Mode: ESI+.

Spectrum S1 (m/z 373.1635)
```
93.070 → 3 [C7H9+]
95.086 → 3 [C7H11+]
105.070 → 4 [C8H9+]
107.085 → 4 [C8H11+]
133.101 → 5 [C10H13+]
157.101 → 4 [C12H13+]
159.117 → 4 [C12H15+]
169.101 → 4 [C13H13+]
171.117 → 5 [C13H15+]
173.096 → 3 [C12H13O+]
185.133 → 3 [C14H17+]
197.133 → 3 [C15H17+]
207.117 → 3 [C16H15+]
209.133 → 3 [C16H17+]
213.128 → 3 [C15H17O+]
223.149 → 3 [C17H19+]
225.127 → 3 [C16H17O+]
235.149 → 3 [C18H19+]
239.143 → 4 [C17H19O+]
241.122 → 3 [C16H17O2+]
253.123 → 3 [C17H17O2+]
267.139 → 6 [C18H19O2+]
281.154 → 7 [C19H21O2+ (H5NaO4 lost)]
285.186 → 3
309.149 → 5
309.185 → 6
327.159 → 6
327.196 → 7
329.173 → 3 [C18H26NaO4+ (CO2 lost)]
332.152 → 3
337.143 → 4
337.179 → 4
338.167 → 3
355.153 → 12
355.191 → 8
373.163 → 100 [C19H26NaO6+ (precursor)]
```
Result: Ion formula probably C19H26NaO6+. Another ion of the same compound would help confirm this. Elutes at 422 s.

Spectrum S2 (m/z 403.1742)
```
107.086 → 4 [C8H11+]
119.086 → 6 [C9H11+]
133.102 → 5 [C10H13+]
145.101 → 5 [C11H13+]
147.080 → 4 [C10H11O+]
147.117 → 4 [C11H15+]
157.101 → 5 [C12H13+]
171.117 → 5 [C13H15+]
195.117 → 4 [C15H15+]
199.112 → 5 [C14H15O+]
209.133 → 4 [C16H17+]
211.112 → 5 [C15H15O+]
213.128 → 4 [C15H17O+]
237.127 → 4 [C17H17O+]
241.123 → 4 [C16H17O2+]
251.142 → 4 [C18H19O+]
283.133 → 4 [C18H19O3+]
283.169 → 5 [C19H23O2+]
297.149 → 5 [C19H21O3+]
311.163 → 5
311.201 → 4
321.148 → 4 [C21H21O3+ (CH6O4 lost)]
321.186 → 5
325.145 → 4
339.159 → 6 [C21H23O4+ (CH2O2 + H2O lost)]
339.197 → 5
341.174 → 6 [C21H25O4+ (CH2O3 lost)]
343.191 → 5
357.169 → 7 [C21H25O5+ (CH2O2 lost)]
357.208 → 6
359.184 → 4
367.153 → 6
367.192 → 5
385.161 → 14
385.207 → 10
403.174 → 100 [C22H27O7+ (precursor)]
```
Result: Ion formula probably C22H27O7+. This scan alone may not settle the call. Elutes at 421 s.

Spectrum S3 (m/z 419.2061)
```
95.086 → 22 [C7H11+]
107.086 → 23 [C8H11+]
109.101 → 25 [C8H13+]
119.086 → 28 [C9H11+]
121.101 → 19 [C9H13+]
131.086 → 20 [C10H11+]
133.101 → 25 [C10H13+]
145.101 → 22 [C11H13+]
157.101 → 22 [C12H13+]
159.117 → 21 [C12H15+]
169.102 → 20 [C13H13+]
171.117 → 24 [C13H15+]
173.097 → 22 [C12H13O+]
184.170 → 61
197.133 → 21 [C15H17+]
211.112 → 18 [C15H15O+]
225.128 → 30 [C16H17O+]
239.143 → 18 [C17H19O+]
281.154 → 22 [C19H21O2+]
283.170 → 19 [C19H23O2+]
295.134 → 21
309.150 → 20
309.186 → 23
313.144 → 21 [C19H21O4+]
313.180 → 20 [C20H25O3+]
323.165 → 23 [C21H23O3+ (C2H8O4 lost)]
327.159 → 20 [C20H23O4+ (C3H8O3 lost)]
355.153 → 26
355.191 → 38 [C22H27O4+ (CH2O2 + H2O lost)]
373.163 → 23
373.202 → 24 [C22H29O5+ (CH2O2 lost)]
383.188 → 28
387.140 → 28
401.158 → 40
401.203 → 54
419.208 → 100 [C23H31O7+ (precursor)]
```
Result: Ion formula probably C23H31O7+. Elutes at 423 s.

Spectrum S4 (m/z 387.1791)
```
95.086 → 3 [C7H11+]
105.070 → 3 [C8H9+]
107.086 → 4 [C8H11+]
109.101 → 3 [C8H13+]
119.086 → 4 [C9H11+]
123.081 → 3 [C8H11O+]
133.101 → 3 [C10H13+]
145.101 → 4 [C11H13+]
149.097 → 4 [C10H13O+]
159.117 → 3 [C12H15+]
169.102 → 3 [C13H13+]
173.096 → 4 [C12H13O+]
175.113 → 3 [C12H15O+]
183.117 → 3 [C14H15+]
189.091 → 4 [C12H13O2+]
195.117 → 3 [C15H15+]
197.096 → 3 [C14H13O+]
197.133 → 4 [C15H17+]
207.118 → 3 [C16H15+]
225.127 → 5 [C16H17O+]
253.123 → 3 [C17H17O2+]
253.159 → 4 [C18H21O+]
281.118 → 4 [C18H17O3+]
281.154 → 5 [C19H21O2+]
287.146 → 3
295.169 → 5 [C20H23O2+ (C2H4O4 lost)]
323.162 → 4
325.179 → 4 [C21H25O3+ (CH2O3 lost)]
327.160 → 3 [C20H23O4+ (C2H4O2 lost)]
341.175 → 8 [C21H25O4+ (CH2O2 lost)]
343.190 → 4 [C21H27O4+ (CO2 lost)]
346.171 → 4
351.160 → 4 [C22H23O4+ (2 H2O lost)]
369.169 → 13 [C22H25O5+ (H2O lost)]
369.207 → 4
387.179 → 100 [C22H27O6+ (precursor)]
```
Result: The ion is C22H27O6+. This scan alone may not settle the call. Elutes at 432 s.

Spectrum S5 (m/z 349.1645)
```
81.070 → 15 [C6H9+]
107.085 → 15 [C8H11+]
119.086 → 18 [C9H11+]
121.101 → 15 [C9H13+]
145.101 → 17 [C11H13+]
157.101 → 20 [C12H13+]
159.117 → 16 [C12H15+]
161.096 → 13 [C11H13O+]
171.117 → 18 [C13H15+]
173.096 → 13 [C12H13O+]
183.117 → 14 [C14H15+]
185.132 → 15 [C14H17+]
187.112 → 15 [C13H15O+]
197.133 → 13 [C15H17+]
199.112 → 16 [C14H15O+]
201.127 → 16 [C14H17O+]
211.148 → 14 [C16H19+]
215.108 → 13 [C14H15O2+]
225.128 → 18 [C16H17O+]
229.123 → 17 [C15H17O2+]
231.139 → 14 [C15H19O2+]
239.143 → 13 [C17H19O+]
243.138 → 27 [C16H19O2+]
257.153 → 24 [C17H21O2+ (C2H4O4 lost)]
267.138 → 17 [C18H19O2+ (CH6O4 lost)]
271.133 → 23 [C17H19O3+ (C2H6O3 lost)]
285.149 → 48 [C18H21O3+ (CH2O2 + H2O lost)]
285.185 → 28
289.143 → 15 [C17H21O4+ (C2H4O2 lost)]
303.159 → 41 [C18H23O4+ (CH2O2 lost)]
303.196 → 20
313.144 → 24 [C19H21O4+ (2 H2O lost)]
313.180 → 26
331.154 → 50 [C19H23O5+ (H2O lost)]
331.191 → 43
349.164 → 100 [C19H25O6+ (precursor)]
```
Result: Ion C19H25O6+, likely [M+H]+ of C19H24O6; structure open. Elutes at 424 s.

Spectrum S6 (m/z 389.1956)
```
107.085 → 8 [C8H11+]
121.101 → 9 [C9H13+]
145.101 → 9 [C11H13+]
157.101 → 12 [C12H13+]
159.117 → 8 [C12H15+]
161.097 → 11 [C11H13O+]
169.101 → 12 [C13H13+]
171.117 → 11 [C13H15+]
173.096 → 10 [C12H13O+]
199.112 → 10 [C14H15O+]
209.133 → 9 [C16H17+]
213.128 → 9 [C15H17O+]
215.107 → 10 [C14H15O2+]
223.148 → 8 [C17H19+]
225.128 → 8 [C16H17O+]
237.128 → 9 [C17H17O+]
241.123 → 9 [C16H17O2+]
265.159 → 10 [C19H21O+]
269.154 → 9 [C18H21O2+]
279.138 → 9 [C19H19O2+]
279.175 → 8 [C20H23O+]
283.169 → 16 [C19H23O2+]
297.149 → 13 [C19H21O3+ (C3H8O3 lost)]
297.185 → 13 [C20H25O2+ (C2H4O4 lost)]
307.169 → 10 [C21H23O2+ (CH6O4 lost)]
311.164 → 13 [C20H23O3+ (C2H6O3 lost)]
315.159 → 9 [C19H23O4+ (C3H6O2 lost)]
325.143 → 9 [C20H21O4+ (C2H8O2 lost)]
325.180 → 22 [C21H25O3+ (CH2O2 + H2O lost)]
329.175 → 8 [C20H25O4+ (C2H4O2 lost)]
343.154 → 13 [C20H23O5+ (C2H6O lost)]
343.191 → 21 [C21H27O4+ (CH2O2 lost)]
353.175 → 17 [C22H25O4+ (2 H2O lost)]
371.147 → 17
371.187 → 33
389.196 → 100 [C22H29O6+ (precursor)]
```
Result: Ion C22H29O6+, likely [M+H]+ of C22H28O6; structure open. Elutes at 430 s.

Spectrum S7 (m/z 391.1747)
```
105.070 → 2
107.086 → 3
119.085 → 3
121.101 → 2
143.086 → 3
145.101 → 3
149.023 → 100 [C8H5O3+]
157.102 → 4 [C12H13+]
161.096 → 3
167.034 → 10 [C8H7O4+]
171.117 → 3
173.096 → 3
183.117 → 3
187.112 → 3
199.112 → 3
203.107 → 2
211.112 → 3
225.127 → 3
229.123 → 3
239.143 → 2
257.153 → 3
267.138 → 4
281.153 → 4
285.149 → 4 [C18H21O3+]
299.165 → 3
309.149 → 3
313.144 → 4
313.181 → 3
327.159 → 6 [C20H23O4+ (CH2O2 + H2O lost)]
327.196 → 3
345.170 → 7 [C20H25O5+ (CH2O2 lost)]
355.154 → 5 [C21H23O5+ (2 H2O lost)]
355.190 → 4
373.160 → 7
373.206 → 5
391.174 → 37 [C21H27O7+ (precursor)]
```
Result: Ion C21H27O7+, likely [M+H]+ of C21H26O7; structure open. Elutes at 428 s.

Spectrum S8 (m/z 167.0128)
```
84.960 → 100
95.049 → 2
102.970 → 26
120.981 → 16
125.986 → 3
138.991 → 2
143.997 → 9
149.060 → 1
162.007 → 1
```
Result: Reads as inorganic or metal-containing ion. Elutes at 432 s.

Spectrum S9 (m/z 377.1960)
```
107.086 → 27 [C8H11+]
119.085 → 24 [C9H11+]
157.102 → 24 [C12H13+]
159.117 → 23 [C12H15+]
161.096 → 22 [C11H13O+]
171.117 → 24 [C13H15+]
183.117 → 26 [C14H15+]
185.097 → 22 [C13H13O+]
197.133 → 24 [C15H17+]
211.113 → 24 [C15H15O+]
213.128 → 25 [C15H17O+]
225.128 → 27 [C16H17O+]
227.144 → 23 [C16H19O+]
229.123 → 29 [C15H17O2+]
239.143 → 30 [C17H19O+]
243.102 → 23 [C15H15O3+]
253.122 → 22
255.138 → 23 [C17H19O2+]
257.117 → 22 [C16H17O3+]
257.154 → 26 [C17H21O2+]
271.133 → 32 [C17H19O3+]
271.169 → 22 [C18H23O2+]
285.148 → 31 [C18H21O3+ (C3H8O3 lost)]
295.133 → 23 [C19H19O3+ (C2H10O3 lost)]
295.165 → 23
299.164 → 26 [C19H23O3+ (C2H6O3 lost)]
313.143 → 40 [C19H21O4+ (C2H8O2 lost)]
313.180 → 45 [C20H25O3+ (CH2O2 + H2O lost)]
317.139 → 22 [C18H21O5+ (C3H8O lost)]
331.154 → 42 [C19H23O5+ (C2H6O lost)]
331.190 → 32 [C20H27O4+ (CH2O2 lost)]
341.138 → 25
341.175 → 38 [C21H25O4+ (2 H2O lost)]
359.149 → 80
359.186 → 58 [C21H27O5+ (H2O lost)]
377.196 → 100 [C21H29O6+ (precursor)]
```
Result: Ion C21H29O6+, likely [M+H]+ of C21H28O6; structure open. Elutes at 418 s.

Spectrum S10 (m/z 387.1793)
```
81.070 → 5 [C6H9+]
95.086 → 5 [C7H11+]
107.086 → 6 [C8H11+]
109.065 → 5 [C7H9O+]
119.085 → 7 [C9H11+]
121.065 → 4 [C8H9O+]
123.080 → 5 [C8H11O+]
131.086 → 5 [C10H11+]
133.101 → 4 [C10H13+]
145.102 → 7 [C11H13+]
157.101 → 5 [C12H13+]
171.117 → 5 [C13H15+]
173.096 → 5 [C12H13O+]
175.075 → 5 [C11H11O2+]
177.091 → 4 [C11H13O2+]
195.117 → 4 [C15H15+]
211.112 → 4 [C15H15O+]
213.127 → 5 [C15H17O+]
225.128 → 5 [C16H17O+]
251.143 → 4 [C18H19O+]
253.160 → 5 [C18H21O+]
281.154 → 7 [C19H21O2+]
295.169 → 7 [C20H23O2+ (C2H4O4 lost)]
299.165 → 5 [C19H23O3+ (C3H4O3 lost)]
309.148 → 5 [C20H21O3+ (C2H6O3 lost)]
323.163 → 8
323.201 → 5
327.160 → 4 [C20H23O4+ (C2H4O2 lost)]
341.175 → 11 [C21H25O4+ (CH2O2 lost)]
343.150 → 4
346.169 → 4
351.158 → 5
369.131 → 5
369.170 → 16 [C22H25O5+ (H2O lost)]
369.209 → 4
387.180 → 100 [C22H27O6+ (precursor)]
```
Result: Ion formula probably C22H27O6+. This scan alone may not settle the call. Elutes at 416 s.

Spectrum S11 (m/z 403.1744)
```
81.070 → 4 [C6H9+]
93.070 → 4 [C7H9+]
107.086 → 4 [C8H11+]
109.065 → 5 [C7H9O+]
109.101 → 5 [C8H13+]
119.086 → 5 [C9H11+]
145.102 → 4 [C11H13+]
149.096 → 4 [C10H13O+]
157.101 → 4 [C12H13+]
169.101 → 5 [C13H13+]
183.117 → 5 [C14H15+]
197.132 → 4 [C15H17+]
209.132 → 4 [C16H17+]
213.128 → 4 [C15H17O+]
215.107 → 4 [C14H15O2+]
221.133 → 4 [C17H17+]
223.149 → 4 [C17H19+]
241.123 → 3 [C16H17O2+]
251.143 → 5 [C18H19O+]
283.169 → 4 [C19H23O2+]
297.148 → 5 [C19H21O3+]
311.164 → 5 [C20H23O3+ (C2H4O4 lost)]
311.201 → 4
315.159 → 4 [C19H23O4+ (C3H4O3 lost)]
339.162 → 9
339.191 → 8
341.173 → 4
343.154 → 4 [C20H23O5+ (C2H4O2 lost)]
357.171 → 6 [C21H25O5+ (CH2O2 lost)]
357.207 → 5
359.183 → 5
367.153 → 5
367.192 → 5
385.159 → 11
385.206 → 8
403.173 → 100 [C22H27O7+ (precursor)]
```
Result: Ion formula probably C22H27O7+. This scan alone may not settle the call. Elutes at 427 s.

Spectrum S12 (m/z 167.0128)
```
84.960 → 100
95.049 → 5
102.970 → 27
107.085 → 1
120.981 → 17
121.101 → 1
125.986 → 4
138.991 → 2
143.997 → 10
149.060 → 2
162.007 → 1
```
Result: Reads as inorganic or metal-containing ion. Elutes at 420 s.

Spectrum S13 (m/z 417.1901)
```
105.070 → 5 [C8H9+]
107.085 → 7 [C8H11+]
119.086 → 8 [C9H11+]
121.101 → 6 [C9H13+]
123.080 → 5 [C8H11O+]
131.086 → 5 [C10H11+]
135.080 → 6 [C9H11O+]
143.086 → 5 [C11H11+]
145.101 → 7 [C11H13+]
157.101 → 6 [C12H13+]
161.096 → 6 [C11H13O+]
169.101 → 5 [C13H13+]
171.117 → 7 [C13H15+]
173.097 → 5 [C12H13O+]
173.133 → 5 [C13H17+]
187.113 → 6 [C13H15O+]
195.118 → 5 [C15H15+]
201.127 → 5 [C14H17O+]
209.133 → 6 [C16H17+]
211.112 → 6 [C15H15O+]
213.128 → 6 [C15H17O+]
237.127 → 5 [C17H17O+]
267.140 → 5
293.153 → 8 [C20H21O2+]
297.149 → 6 [C19H21O3+]
311.164 → 9 [C20H23O3+]
325.180 → 7 [C21H25O3+ (C2H4O4 lost)]
339.160 → 5 [C21H23O4+ (C2H6O3 lost)]
339.196 → 5 [C22H27O3+ (CH2O4 lost)]
353.175 → 12 [C22H25O4+ (CH2O2 + H2O lost)]
353.212 → 7
357.169 → 5 [C21H25O5+ (C2H4O2 lost)]
371.187 → 8 [C22H27O5+ (CH2O2 lost)]
381.170 → 6 [C23H25O5+ (2 H2O lost)]
399.179 → 19
417.190 → 100 [C23H29O7+ (precursor)]
```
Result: Ion formula probably C23H29O7+. Elutes at 426 s.

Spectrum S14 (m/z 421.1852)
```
95.086 → 11 [C7H11+]
107.086 → 13 [C8H11+]
109.065 → 12 [C7H9O+]
119.085 → 13 [C9H11+]
121.101 → 14 [C9H13+]
123.081 → 9 [C8H11O+]
145.102 → 9 [C11H13+]
147.081 → 11 [C10H11O+]
149.097 → 10 [C10H13O+]
157.102 → 11 [C12H13+]
159.117 → 11 [C12H15+]
171.118 → 12
173.097 → 11 [C12H13O+]
175.113 → 9 [C12H15O+]
187.112 → 9 [C13H15O+]
213.128 → 10 [C15H17O+]
217.123 → 10 [C14H17O2+]
227.144 → 10 [C16H19O+]
297.150 → 13
297.187 → 10
311.165 → 15
315.160 → 11 [C19H23O4+]
325.145 → 9
329.177 → 11
339.160 → 10 [C21H23O4+ (CH6O4 lost)]
339.198 → 14
343.155 → 12 [C20H23O5+ (C2H6O3 lost)]
343.193 → 11
357.170 → 14 [C21H25O5+ (CH2O2 + H2O lost)]
357.203 → 14
375.182 → 12
385.158 → 13
385.208 → 17
403.169 → 23
403.223 → 18
421.186 → 100 [C22H29O8+ (precursor)]
```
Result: Ion C22H29O8+, likely [M+H]+ of C22H28O8; structure open. This scan alone may not settle the call. Elutes at 429 s.

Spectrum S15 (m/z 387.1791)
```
81.070 → 5 [C6H9+]
107.086 → 4 [C8H11+]
119.086 → 4 [C9H11+]
121.102 → 4 [C9H13+]
123.080 → 4 [C8H11O+]
131.086 → 4 [C10H11+]
133.101 → 6 [C10H13+]
143.086 → 4 [C11H11+]
147.080 → 4 [C10H11O+]
147.117 → 4 [C11H15+]
157.101 → 4 [C12H13+]
159.081 → 4 [C11H11O+]
169.101 → 4 [C13H13+]
187.112 → 5 [C13H15O+]
207.118 → 4 [C16H15+]
209.133 → 4 [C16H17+]
225.128 → 4 [C16H17O+]
239.107 → 4 [C16H15O2+]
253.159 → 4 [C18H21O+]
263.107 → 9
265.123 → 4 [C18H17O2+]
281.118 → 4 [C18H17O3+]
281.153 → 4 [C19H21O2+]
295.168 → 5
309.148 → 4 [C20H21O3+ (C2H6O3 lost)]
313.180 → 4 [C20H25O3+ (C2H2O3 lost)]
323.127 → 4 [C20H19O4+ (C2H8O2 lost)]
323.164 → 8 [C21H23O3+ (CH2O2 + H2O lost)]
323.201 → 4
341.137 → 6
341.176 → 12 [C21H25O4+ (CH2O2 lost)]
341.213 → 4
351.157 → 5
369.171 → 10 [C22H25O5+ (H2O lost)]
369.208 → 4
387.179 → 100 [C22H27O6+ (precursor)]
```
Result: Ion formula probably C22H27O6+. This scan alone may not settle the call. Elutes at 424 s.

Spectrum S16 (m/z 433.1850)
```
93.070 → 6 [C7H9+]
95.086 → 6 [C7H11+]
107.086 → 7 [C8H11+]
109.065 → 7 [C7H9O+]
119.086 → 7 [C9H11+]
123.080 → 5 [C8H11O+]
143.086 → 6 [C11H11+]
145.101 → 6 [C11H13+]
157.101 → 6 [C12H13+]
159.117 → 7 [C12H15+]
161.097 → 5 [C11H13O+]
171.117 → 6 [C13H15+]
173.096 → 5 [C12H13O+]
187.113 → 6 [C13H15O+]
197.096 → 5 [C14H13O+]
225.128 → 5 [C16H17O+]
229.123 → 5 [C15H17O2+]
241.123 → 5 [C16H17O2+]
295.134 → 5
309.149 → 5 [C20H21O3+]
309.186 → 5 [C21H25O2+]
323.165 → 5 [C21H23O3+]
327.196 → 5 [C21H27O3+]
341.176 → 6 [C21H25O4+ (C2H4O4 lost)]
351.159 → 5 [C22H23O4+ (CH6O4 lost)]
351.197 → 7
355.191 → 6 [C22H27O4+ (CH2O4 lost)]
369.169 → 6
369.207 → 8
387.220 → 6
397.163 → 7
397.202 → 6
401.160 → 5 [C22H25O7+ (CH4O lost)]
415.174 → 11
415.221 → 11
433.185 → 100 [C23H29O8+ (precursor)]
```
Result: Ion formula probably C23H29O8+. Elutes at 432 s.

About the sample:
Source given for the study: environmental samples
Instrument: Q Exactive
Extract: solid phase extraction (PPL), methanol
Material: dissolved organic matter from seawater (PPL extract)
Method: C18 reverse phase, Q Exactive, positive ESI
Data set: Lab ETNP 2017 and 2018
Repository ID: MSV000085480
